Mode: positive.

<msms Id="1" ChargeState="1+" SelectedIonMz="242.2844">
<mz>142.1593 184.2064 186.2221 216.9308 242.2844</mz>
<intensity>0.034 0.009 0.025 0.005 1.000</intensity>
<ion>"C9H20N+" "C12H26N+" "C12H28N+" "" "precursor"</ion>
</msms>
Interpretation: Tentatively Tetrabutylammonium, CCCC[N+](CCCC)(CCCC)CCCC (C16H36N, [M]+). Estimated probability 0.54. tR 323 s.
Structure candidates for C16H36N [M]+, most likely first: Tetrabutylammonium, CCCC[N+](CCCC)(CCCC)CCCC, p=0.54; something else, p=0.46

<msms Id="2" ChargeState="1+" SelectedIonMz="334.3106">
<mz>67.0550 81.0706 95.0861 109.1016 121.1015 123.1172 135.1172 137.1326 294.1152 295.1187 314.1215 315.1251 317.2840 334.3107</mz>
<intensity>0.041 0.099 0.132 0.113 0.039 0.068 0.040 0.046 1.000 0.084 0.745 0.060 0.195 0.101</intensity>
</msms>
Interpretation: Ion formula probably C22H40NO+. Much of the strong signal is not assigned to this ion. tR 323 s.

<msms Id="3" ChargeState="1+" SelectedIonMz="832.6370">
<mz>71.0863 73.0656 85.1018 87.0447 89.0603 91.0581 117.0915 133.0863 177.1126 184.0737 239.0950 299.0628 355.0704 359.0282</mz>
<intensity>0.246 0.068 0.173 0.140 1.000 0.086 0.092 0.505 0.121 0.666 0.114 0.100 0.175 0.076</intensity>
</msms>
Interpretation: Likely siloxane background ion. A better scan would help confirm this. Estimated probability 0.93. tR 323 s.

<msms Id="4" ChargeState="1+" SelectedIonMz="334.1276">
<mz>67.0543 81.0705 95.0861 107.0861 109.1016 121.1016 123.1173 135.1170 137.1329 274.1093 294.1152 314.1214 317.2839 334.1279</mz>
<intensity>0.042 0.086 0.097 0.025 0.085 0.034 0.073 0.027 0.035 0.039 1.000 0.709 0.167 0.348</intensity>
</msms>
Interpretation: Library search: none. Formula: undetermined. Neutral losses: HF to 314.1214. Fragments with one fitting formula: 123.1173 C9H15+, 109.1016 C8H13+, 95.0861 C7H11+, 81.0705 C6H9+. tR 324 s.

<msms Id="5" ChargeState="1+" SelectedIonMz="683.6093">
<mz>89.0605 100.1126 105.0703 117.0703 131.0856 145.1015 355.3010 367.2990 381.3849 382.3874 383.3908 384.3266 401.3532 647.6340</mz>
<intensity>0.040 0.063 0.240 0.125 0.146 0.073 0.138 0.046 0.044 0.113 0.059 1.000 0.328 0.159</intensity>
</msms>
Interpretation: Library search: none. Candidate ion formulas, none certain: C44H79N2O3+ (score 0.89, explains 79%). The first would be C44H78N2O3 as [M+H]+. Assuming C44H79N2O3+: assigned ions: 401.3532 C26H45N2O+, 384.3266 C26H42NO+, 383.3908 C25H51O2+, 381.3849 C24H49N2O+, 355.3010 C25H39O+, 145.1015 C11H13+, 131.0856 C10H11+, 117.0703 C9H9+, 105.0703 C8H9+, 100.1126 C6H14N+. tR 325 s.

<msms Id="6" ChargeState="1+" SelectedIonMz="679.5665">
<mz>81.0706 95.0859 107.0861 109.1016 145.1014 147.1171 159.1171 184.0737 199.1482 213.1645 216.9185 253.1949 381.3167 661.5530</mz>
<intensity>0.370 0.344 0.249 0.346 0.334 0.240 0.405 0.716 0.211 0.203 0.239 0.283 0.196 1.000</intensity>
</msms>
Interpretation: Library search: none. Formula: undetermined. Fragments with one fitting formula: 159.1171 C12H15+, 147.1171 C11H15+, 145.1014 C11H13+, 109.1016 C8H13+, 107.0861 C8H11+, 95.0859 C7H11+, 81.0706 C6H9+. tR 336 s.

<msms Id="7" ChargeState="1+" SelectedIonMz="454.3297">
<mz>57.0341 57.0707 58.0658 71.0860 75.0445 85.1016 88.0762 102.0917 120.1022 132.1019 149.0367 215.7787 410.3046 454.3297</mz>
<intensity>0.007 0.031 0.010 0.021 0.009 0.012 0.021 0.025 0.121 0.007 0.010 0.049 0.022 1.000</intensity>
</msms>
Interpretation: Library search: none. Formula: undetermined. Fragments with one fitting formula: 120.1022 C5H14NO2+, 102.0917 C5H12NO+, 88.0762 C4H10NO+, 85.1016 C6H13+, 75.0445 C3H7O2+, 71.0860 C5H11+, 58.0658 C3H8N+, 57.0707 C4H9+, 57.0341 C3H5O+. tR 338 s.

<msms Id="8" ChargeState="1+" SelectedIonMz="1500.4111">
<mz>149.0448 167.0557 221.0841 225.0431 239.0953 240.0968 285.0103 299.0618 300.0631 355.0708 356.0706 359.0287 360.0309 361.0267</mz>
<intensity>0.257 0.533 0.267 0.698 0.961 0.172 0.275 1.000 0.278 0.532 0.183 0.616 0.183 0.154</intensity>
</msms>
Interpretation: Likely siloxane background ion. Estimated probability 0.95. tR 339 s.

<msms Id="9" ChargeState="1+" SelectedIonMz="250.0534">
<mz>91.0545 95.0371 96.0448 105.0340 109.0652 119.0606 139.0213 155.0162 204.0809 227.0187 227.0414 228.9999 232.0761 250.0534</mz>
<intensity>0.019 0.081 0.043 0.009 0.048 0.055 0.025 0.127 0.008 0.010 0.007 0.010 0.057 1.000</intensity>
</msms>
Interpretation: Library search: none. Formula: undetermined. Fragments with one fitting formula: 109.0652 C7H9O+, 96.0448 C5H6NO+, 91.0545 C7H7+. tR 339 s.

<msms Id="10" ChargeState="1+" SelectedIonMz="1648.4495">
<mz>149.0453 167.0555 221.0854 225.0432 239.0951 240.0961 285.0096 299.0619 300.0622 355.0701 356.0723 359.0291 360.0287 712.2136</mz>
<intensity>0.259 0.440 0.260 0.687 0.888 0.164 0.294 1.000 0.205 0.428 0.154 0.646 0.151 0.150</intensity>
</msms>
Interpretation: Likely siloxane background ion. Estimated probability 0.95. tR 339 s.

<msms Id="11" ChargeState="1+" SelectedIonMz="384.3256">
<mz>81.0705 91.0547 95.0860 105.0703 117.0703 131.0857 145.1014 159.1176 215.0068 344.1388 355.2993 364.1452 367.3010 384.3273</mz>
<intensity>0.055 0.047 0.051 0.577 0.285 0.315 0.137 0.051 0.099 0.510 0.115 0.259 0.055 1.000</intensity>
<ion>"C6H9+" "C7H7+" "C7H11+" "C8H9+" "C9H9+" "C10H11+" "C11H13+" "C12H15+" "" "" "" "" "C26H39O+" "precursor"</ion>
</msms>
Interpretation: Ion formula probably C26H42NO+. Estimated probability 0.76. tR 346 s.

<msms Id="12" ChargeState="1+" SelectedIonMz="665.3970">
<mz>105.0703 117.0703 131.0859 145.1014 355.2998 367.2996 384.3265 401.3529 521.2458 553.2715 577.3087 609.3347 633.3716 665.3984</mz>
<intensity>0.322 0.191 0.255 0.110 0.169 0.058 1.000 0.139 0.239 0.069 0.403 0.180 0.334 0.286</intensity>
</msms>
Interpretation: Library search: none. Formula: undetermined. Neutral losses: CH4O to 633.3716. Fragments with one fitting formula: 145.1014 C11H13+, 131.0859 C10H11+, 117.0703 C9H9+, 105.0703 C8H9+. The spectrum may be mixed. tR 349 s.

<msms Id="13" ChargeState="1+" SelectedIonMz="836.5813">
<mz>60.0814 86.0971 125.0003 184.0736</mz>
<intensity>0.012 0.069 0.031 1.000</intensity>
<ion>"" "C5H12N+" "" "C5H15NO4P+"</ion>
</msms>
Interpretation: Ion formula probably C47H83NO9P+. tR 351 s.

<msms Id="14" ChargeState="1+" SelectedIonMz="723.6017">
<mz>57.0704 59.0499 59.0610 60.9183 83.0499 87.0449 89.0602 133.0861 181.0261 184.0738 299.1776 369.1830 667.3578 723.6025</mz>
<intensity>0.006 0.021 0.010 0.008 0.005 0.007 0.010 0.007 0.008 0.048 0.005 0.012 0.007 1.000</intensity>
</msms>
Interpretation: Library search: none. Formula: undetermined. Fragments with one fitting formula: 89.0602 C4H9O2+, 87.0449 C4H7O2+, 83.0499 C5H7O+, 59.0610 C2H7N2+, 59.0499 C3H7O+, 57.0704 C4H9+. tR 351 s.

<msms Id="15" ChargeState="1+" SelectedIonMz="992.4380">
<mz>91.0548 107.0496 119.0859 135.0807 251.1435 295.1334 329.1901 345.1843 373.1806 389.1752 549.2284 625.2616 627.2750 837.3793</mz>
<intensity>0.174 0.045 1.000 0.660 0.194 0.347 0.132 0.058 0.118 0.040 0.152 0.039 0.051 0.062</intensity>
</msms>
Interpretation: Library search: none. Formula: undetermined. Fragments with one fitting formula: 135.0807 C9H11O+, 119.0859 C9H11+, 91.0548 C7H7+. tR 352 s.

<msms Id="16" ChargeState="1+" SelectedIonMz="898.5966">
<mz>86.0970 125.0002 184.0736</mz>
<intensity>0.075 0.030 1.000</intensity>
<ion>"C5H12N+" "" "C5H15NO4P+"</ion>
</msms>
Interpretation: Probably PC 44:10;O, C52H84NO9P, as [M+H]+. Estimated probability 0.84. tR 353 s.

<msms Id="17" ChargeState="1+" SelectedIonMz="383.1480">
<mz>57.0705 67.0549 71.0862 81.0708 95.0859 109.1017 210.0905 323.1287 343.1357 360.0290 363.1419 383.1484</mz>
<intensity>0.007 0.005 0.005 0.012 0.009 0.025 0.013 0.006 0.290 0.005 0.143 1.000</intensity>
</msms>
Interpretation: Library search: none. Formula: undetermined. Neutral losses: HF to 363.1419. Fragments with one fitting formula: 109.1017 C8H13+. tR 355 s.

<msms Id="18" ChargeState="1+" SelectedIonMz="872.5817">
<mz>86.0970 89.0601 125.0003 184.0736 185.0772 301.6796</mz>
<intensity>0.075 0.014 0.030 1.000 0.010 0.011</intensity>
<ion>"C5H12N+" "" "" "C5H15NO4P+" "" ""</ion>
</msms>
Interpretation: Probably PC 42:9;O, C50H82NO9P, as [M+H]+. Estimated probability 0.88. tR 356 s.

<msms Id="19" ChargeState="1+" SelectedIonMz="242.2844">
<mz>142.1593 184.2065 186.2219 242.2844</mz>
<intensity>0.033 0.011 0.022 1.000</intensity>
<ion>"C9H20N+" "C12H26N+" "C12H28N+" "precursor"</ion>
</msms>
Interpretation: Tentatively Tetrabutylammonium, CCCC[N+](CCCC)(CCCC)CCCC (C16H36N, [M]+). Estimated probability 0.54. tR 358 s.
Structure candidates for C16H36N [M]+, most likely first: Tetrabutylammonium, CCCC[N+](CCCC)(CCCC)CCCC, p=0.54; something else, p=0.46

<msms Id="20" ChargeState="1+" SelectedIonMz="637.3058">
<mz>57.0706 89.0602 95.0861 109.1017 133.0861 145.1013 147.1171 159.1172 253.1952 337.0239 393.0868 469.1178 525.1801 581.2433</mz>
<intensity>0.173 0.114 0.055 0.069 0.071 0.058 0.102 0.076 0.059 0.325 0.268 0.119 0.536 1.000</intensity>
<ion>"C4H9+" "" "C7H11+" "C8H13+" "" "C11H13+" "C11H15+" "C12H15+" "C19H25+" "C11H15O8P2+" "C15H23O8P2+" "C21H27O8P2+" "" "C29H43O8P2+"</ion>
</msms>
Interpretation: Ion C33H51O8P2+, likely [M+H]+ of C33H50O8P2; structure open. Estimated probability 0.73. tR 359 s.
Structure candidates for C33H50O8P2 [M+H]+, most likely first: CC(C)(C)c1ccc(OP2(=O)OCC3(CO2)COP(=O)(Oc2ccc(C(C)(C)C)cc2C(C)(C)C)OC3)c(C(C)(C)C)c1, p=0.37; something else, p=0.63

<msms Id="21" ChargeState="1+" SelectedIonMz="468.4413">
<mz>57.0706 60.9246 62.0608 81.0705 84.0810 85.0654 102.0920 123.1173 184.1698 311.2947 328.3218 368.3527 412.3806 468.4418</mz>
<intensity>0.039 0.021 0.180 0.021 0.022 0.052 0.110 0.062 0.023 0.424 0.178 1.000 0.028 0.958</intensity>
<ion>"" "" "C2H8NO+" "" "" "C5H9O+" "C5H12NO+" "C9H15+" "" "C20H39O2+" "C20H42NO2+" "C23H46NO2+" "" "precursor"</ion>
</msms>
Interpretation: [M+H]+ of C29H57NO3; probably CCCCCCCCCCCCCCCCCC(=O)OCCN1C(C)(C)CC(O)CC1(C)C or a near isomer. Estimated probability 0.72. tR 365 s.
Structure candidates for C29H57NO3 [M+H]+, most likely first: CCCCCCCCCCCCCCCCCC(=O)OCCN1C(C)(C)CC(O)CC1(C)C, p=0.72; something else, p=0.28

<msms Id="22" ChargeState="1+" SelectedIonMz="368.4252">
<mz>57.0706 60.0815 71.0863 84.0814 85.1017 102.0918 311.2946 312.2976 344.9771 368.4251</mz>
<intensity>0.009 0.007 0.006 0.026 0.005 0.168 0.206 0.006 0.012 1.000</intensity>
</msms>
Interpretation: Ion formula probably C25H54N+. A better scan would help confirm this. tR 365 s.

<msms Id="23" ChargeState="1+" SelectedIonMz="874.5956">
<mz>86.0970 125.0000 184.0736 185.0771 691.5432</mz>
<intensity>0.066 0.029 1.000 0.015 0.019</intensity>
<ion>"C5H12N+" "" "C5H15NO4P+" "" ""</ion>
</msms>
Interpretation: Probably PC 42:8;O, C50H84NO9P, as [M+H]+. Estimated probability 0.83. tR 369 s.

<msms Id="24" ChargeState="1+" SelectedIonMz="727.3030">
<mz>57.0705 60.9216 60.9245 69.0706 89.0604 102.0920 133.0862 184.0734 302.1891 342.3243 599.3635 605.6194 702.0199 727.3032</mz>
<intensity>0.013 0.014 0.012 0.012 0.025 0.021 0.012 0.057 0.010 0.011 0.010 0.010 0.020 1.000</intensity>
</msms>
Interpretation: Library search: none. Formula: undetermined. Fragments with one fitting formula: 133.0862 C6H13O3+, 102.0920 C5H12NO+, 89.0604 C4H9O2+, 69.0706 C5H9+, 57.0705 C4H9+. tR 369 s.

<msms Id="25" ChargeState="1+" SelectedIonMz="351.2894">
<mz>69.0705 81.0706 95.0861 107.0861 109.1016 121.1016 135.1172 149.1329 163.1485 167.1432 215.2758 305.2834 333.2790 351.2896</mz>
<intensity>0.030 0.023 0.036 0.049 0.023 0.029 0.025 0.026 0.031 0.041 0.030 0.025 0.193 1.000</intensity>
<ion>"C5H9+" "C6H9+" "C7H11+" "C8H11+" "C8H13+" "C9H13+" "C10H15+" "C11H17+" "C12H19+" "C11H19O+" "" "" "" "precursor"</ion>
</msms>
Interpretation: The ion is C22H39O3+. Estimated probability 1.00. tR 372 s.

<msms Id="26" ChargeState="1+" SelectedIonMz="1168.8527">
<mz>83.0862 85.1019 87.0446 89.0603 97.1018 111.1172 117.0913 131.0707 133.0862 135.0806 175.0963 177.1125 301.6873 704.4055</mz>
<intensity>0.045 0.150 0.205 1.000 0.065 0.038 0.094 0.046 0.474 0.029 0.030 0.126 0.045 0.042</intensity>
<ion>"C6H11+" "C6H13+" "C4H7O2+" "C4H9O2+" "C7H13+" "" "C6H13O2+" "C6H11O3+" "C6H13O3+" "" "" "C8H17O4+" "" ""</ion>
</msms>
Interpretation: Tentatively CCCCCCCCCCCCCCCCCCOCCOCCOCCOCCOCCOCCOCCOCCOCCOCCOCCOCCOCCOCCOCCOCCOCCOCCOCCOCCO or a related isomer (C58H118O21, [M+NH4]+). Estimated probability 0.52. tR 372 s.
Structure candidates for C58H118O21 [M+NH4]+, most likely first: CCCCCCCCCCCCCCCCCCOCCOCCOCCOCCOCCOCCOCCOCCOCCOCCOCCOCCOCCOCCOCCOCCOCCOCCOCCOCCO, p=0.52; something else, p=0.48

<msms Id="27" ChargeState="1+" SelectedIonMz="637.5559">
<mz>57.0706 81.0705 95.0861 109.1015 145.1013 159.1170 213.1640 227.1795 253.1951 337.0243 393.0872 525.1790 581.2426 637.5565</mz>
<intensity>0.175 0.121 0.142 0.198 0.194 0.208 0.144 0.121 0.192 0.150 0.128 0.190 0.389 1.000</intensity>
<ion>"C4H9+" "C6H9+" "C7H11+" "C8H13+" "C11H13+" "C12H15+" "C16H21+" "C17H23+" "" "" "" "" "" "precursor"</ion>
</msms>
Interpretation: Ion formula probably C43H73O3+. Another ion of the same compound would help confirm this. Estimated probability 0.90. tR 373 s.

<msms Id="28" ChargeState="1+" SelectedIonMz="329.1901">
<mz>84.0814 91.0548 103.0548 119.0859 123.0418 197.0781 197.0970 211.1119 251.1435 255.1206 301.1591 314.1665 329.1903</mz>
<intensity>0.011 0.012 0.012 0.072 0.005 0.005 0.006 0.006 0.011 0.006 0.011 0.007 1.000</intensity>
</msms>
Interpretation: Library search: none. Formula: undetermined. Neutral losses: C2H4 to 301.1591, C6H6 to 251.1435. Fragments with one fitting formula: 119.0859 C9H11+, 103.0548 C8H7+, 91.0548 C7H7+, 84.0814 C5H10N+. tR 373 s.

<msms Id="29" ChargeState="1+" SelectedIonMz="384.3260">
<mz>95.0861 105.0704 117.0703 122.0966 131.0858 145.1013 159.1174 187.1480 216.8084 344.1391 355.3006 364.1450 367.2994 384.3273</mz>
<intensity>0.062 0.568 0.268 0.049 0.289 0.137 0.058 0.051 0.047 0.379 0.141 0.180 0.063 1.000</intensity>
<ion>"C7H11+" "C8H9+" "C9H9+" "C8H12N+" "C10H11+" "C11H13+" "C12H15+" "C14H19+" "" "" "C25H39O+" "" "" "precursor"</ion>
</msms>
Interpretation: Ion formula probably C26H42NO+. Estimated probability 0.76. tR 373 s.

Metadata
Sample origin: Danio rerio
MS platform: Thermo Q Exactive HF-X Orbitrap
Time: 4 weeks
Material: muscle
Method: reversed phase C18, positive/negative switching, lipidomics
Genotype: wild type
Sample: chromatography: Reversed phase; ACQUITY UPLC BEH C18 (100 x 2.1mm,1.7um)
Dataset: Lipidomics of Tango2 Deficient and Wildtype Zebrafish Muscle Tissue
